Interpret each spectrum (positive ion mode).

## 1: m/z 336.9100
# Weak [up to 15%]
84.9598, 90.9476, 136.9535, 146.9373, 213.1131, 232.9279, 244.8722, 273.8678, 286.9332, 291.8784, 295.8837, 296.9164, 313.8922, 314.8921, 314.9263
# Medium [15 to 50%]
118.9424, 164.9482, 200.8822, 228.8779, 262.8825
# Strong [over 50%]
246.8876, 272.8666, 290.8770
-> Reads as inorganic or metal-containing ion. Estimated probability 0.80. Observed at 10.3 min.

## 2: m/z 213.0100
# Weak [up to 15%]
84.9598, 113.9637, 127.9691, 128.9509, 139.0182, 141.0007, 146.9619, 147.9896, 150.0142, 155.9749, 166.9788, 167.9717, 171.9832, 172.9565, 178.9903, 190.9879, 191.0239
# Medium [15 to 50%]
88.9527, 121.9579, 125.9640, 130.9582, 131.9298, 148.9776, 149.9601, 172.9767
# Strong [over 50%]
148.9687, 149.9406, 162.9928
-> Reads as inorganic or metal-containing ion. Estimated probability 0.80. Observed at 10.3 min.

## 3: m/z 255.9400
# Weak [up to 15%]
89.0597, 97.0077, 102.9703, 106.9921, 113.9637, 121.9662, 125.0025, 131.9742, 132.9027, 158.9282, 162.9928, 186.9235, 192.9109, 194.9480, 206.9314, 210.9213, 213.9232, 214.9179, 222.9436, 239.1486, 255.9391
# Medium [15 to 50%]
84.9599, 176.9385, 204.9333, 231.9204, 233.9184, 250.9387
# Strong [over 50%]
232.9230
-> Reads as inorganic or metal-containing ion. Estimated probability 0.80. Observed at 10.3 min.

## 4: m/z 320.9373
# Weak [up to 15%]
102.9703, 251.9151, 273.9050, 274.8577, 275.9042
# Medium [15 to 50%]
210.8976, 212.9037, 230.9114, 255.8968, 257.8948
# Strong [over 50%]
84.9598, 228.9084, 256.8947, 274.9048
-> Reads as inorganic or metal-containing ion. Estimated probability 0.80. Observed at 10.3 min.

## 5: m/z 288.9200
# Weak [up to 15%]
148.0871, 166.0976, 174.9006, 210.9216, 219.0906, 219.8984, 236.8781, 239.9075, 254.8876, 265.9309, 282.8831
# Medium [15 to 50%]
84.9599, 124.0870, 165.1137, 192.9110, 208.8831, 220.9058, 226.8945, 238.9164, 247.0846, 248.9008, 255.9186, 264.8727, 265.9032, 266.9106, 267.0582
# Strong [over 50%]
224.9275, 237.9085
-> Reads as inorganic or metal-containing ion. Estimated probability 0.80. Observed at 10.3 min.

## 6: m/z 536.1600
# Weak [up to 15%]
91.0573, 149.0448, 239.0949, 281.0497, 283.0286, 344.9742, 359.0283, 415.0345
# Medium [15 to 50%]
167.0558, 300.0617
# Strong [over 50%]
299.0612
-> Reads as siloxane background ion. Estimated probability 0.95. Observed at 10.3 min.

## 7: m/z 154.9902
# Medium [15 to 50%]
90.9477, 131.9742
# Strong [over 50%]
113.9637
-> Reads as inorganic or metal-containing ion. Estimated probability 0.80. Observed at 10.3 min.

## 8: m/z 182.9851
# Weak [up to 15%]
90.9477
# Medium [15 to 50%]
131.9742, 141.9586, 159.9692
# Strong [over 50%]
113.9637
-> Reads as inorganic or metal-containing ion. Estimated probability 0.80. Observed at 10.3 min.

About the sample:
Acquired on: Q Exactive
Run details: run type: blank
Dataset: ONR RatStudy
Keywords: Sleep Deprivation
Accession: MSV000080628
